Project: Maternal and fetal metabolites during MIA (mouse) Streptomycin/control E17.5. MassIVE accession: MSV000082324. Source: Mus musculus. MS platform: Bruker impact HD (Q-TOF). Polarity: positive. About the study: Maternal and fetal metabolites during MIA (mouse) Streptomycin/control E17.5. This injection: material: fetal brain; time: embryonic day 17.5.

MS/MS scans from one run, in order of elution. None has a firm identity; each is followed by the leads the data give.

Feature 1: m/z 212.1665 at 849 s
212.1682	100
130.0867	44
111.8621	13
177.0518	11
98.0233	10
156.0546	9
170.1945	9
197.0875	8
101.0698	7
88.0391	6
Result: Likely formula C12H21NO2 ([M+H]+, ion C12H22NO2+). This scan alone may not settle the call. Confidence 0.72.
Peak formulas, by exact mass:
  212.1682 precursor
  130.0867 C6H12NO2+ loss of C6H10
  98.0233 C4H4NO2+ loss of C8H18
  88.0391 C3H6NO2+ loss of C9H16

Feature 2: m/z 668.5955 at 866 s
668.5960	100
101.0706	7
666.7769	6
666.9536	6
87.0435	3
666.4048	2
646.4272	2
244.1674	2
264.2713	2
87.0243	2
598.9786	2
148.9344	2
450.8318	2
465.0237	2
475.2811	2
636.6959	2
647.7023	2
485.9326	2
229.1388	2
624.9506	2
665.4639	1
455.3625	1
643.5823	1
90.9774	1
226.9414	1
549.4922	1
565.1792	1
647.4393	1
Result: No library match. Formula: undetermined. Low-mass fragments fit 101.0706 C4H9N2O+, 87.0435 C4H7O2+.

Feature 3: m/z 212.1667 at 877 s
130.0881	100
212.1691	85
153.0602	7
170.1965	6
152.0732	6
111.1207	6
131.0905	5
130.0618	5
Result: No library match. Candidate ion formulas, none certain: C12H22NO2+ (41% of fragment height).

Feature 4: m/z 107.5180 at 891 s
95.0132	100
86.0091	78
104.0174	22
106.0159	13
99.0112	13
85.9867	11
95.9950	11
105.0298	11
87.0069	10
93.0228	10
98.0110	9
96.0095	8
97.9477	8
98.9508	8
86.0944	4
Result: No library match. Formula: undetermined.
